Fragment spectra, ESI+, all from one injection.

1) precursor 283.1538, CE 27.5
MINOR, up to 10% | 99.0444 [C5H7O2+ (C10H16O3 lost)], 111.0441 [C6H7O2+ (C9H16O3 lost)], 153.1270 [C10H17O+ (C5H6O4 lost)], 173.0964 [C12H13O+ (C3H10O4 lost)], 181.1230 [C11H17O2+ (C4H6O3 lost)], 191.1067 [C12H15O2+ (C3H8O3 lost)]
INTERMEDIATE, 10 to 30% | 55.0187 [C3H3O+], 57.0342 [C3H5O+], 69.0706 [C5H9+], 79.0549 [C6H7+], 81.0340 [C5H5O+], 83.0132 [C4H3O2+], 83.0499 [C5H7O+], 83.0861 [C6H11+], 91.0548 [C7H7+ (C8H16O5 lost)], 95.0495 [C6H7O+ (C9H16O4 lost)], 95.0860 [C7H11+ (C8H12O5 lost)], 97.0651 [C6H9O+ (C9H14O4 lost)], 105.0703 [C8H9+ (C7H14O5 lost)], 107.0495 [C7H7O+ (C8H16O4 lost)], 107.0857 [C8H11+ (C7H12O5 lost)], 109.0650 [C7H9O+ (C8H14O4 lost)], 117.0700 [C9H9+ (C6H14O5 lost)], 119.0858 [C9H11+ (C6H12O5 lost)], 121.1013 [C9H13+ (C6H10O5 lost)], 123.0807 [C8H11O+ (C7H12O4 lost)], 135.1169 [C10H15+ (C5H8O5 lost)], 209.1173 [C12H17O3+ (C3H6O2 lost)], 227.1277 [C12H19O4+ (C3H4O lost)]
DOMINANT, over 30% | 55.0551 [C4H7+], 67.0550 [C5H7+], 81.0706 [C6H9+], 93.0703 [C7H9+ (C8H14O5 lost)], 145.1012 [C11H13+ (C4H10O5 lost)], 163.1116 [C11H15O+ (C4H8O4 lost)], 283.1536 [precursor]
What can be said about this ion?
Likely formula C15H22O5 ([M+H]+, ion C15H23O5+).

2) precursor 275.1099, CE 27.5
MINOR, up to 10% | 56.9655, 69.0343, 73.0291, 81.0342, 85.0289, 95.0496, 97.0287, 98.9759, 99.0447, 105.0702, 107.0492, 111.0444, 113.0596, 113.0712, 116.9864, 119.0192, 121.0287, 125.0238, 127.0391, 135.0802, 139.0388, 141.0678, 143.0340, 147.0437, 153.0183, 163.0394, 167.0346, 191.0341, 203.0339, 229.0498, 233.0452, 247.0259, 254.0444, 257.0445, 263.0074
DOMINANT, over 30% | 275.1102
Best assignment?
Small ions: 135.0802 C9H11O+, 113.0712 C5H9N2O+, 113.0596 C6H9O2+, 111.0444 C6H7O2+, 107.0492 C7H7O+, 105.0702 C8H9+, 99.0447 C5H7O2+, 97.0287 C5H5O2+, 95.0496 C6H7O+, 85.0289 C4H5O2+.

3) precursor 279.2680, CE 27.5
MINOR, up to 10% | 55.0551 [C4H7+], 65.0393, 79.0549 [C6H7+], 83.0861 [C6H11+ (C13H24O lost)], 85.0652, 93.0703 [C7H9+ (C12H26O lost)], 97.1015 [C7H13+ (C12H22O lost)], 99.0809, 105.0700, 107.0859 [C8H11+ (C11H24O lost)], 111.0804, 111.1170 [C8H15+ (C11H20O lost)], 121.0283, 121.1012 [C9H13+ (C10H22O lost)], 123.1169 [C9H15+ (C10H20O lost)], 125.0963, 135.1167 [C10H15+ (C9H20O lost)], 137.1324 [C10H17+ (C9H18O lost)], 149.1323 [C11H17+ (C8H18O lost)], 150.0270, 151.1481, 153.0182, 163.1479, 167.0342, 177.0061, 177.1636, 205.0855, 261.2569, 279.2677 [precursor]
INTERMEDIATE, 10 to 30% | 57.0707 [C4H9+], 67.0550 [C5H7+], 69.0706 [C5H9+], 109.1014 [C8H13+ (C11H22O lost)]
DOMINANT, over 30% | 81.0705 [C6H9+ (C13H26O lost)], 95.0860 [C7H11+ (C12H24O lost)], 149.0232
What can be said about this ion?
Ion formula C19H35O+; adduct and structure open.

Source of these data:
Species named by the depositors: Vernicia fordii
MS platform: Q Exactive
Dataset: Reference metabolome of Vernicia fordii, several tissues, redundant spectra removed
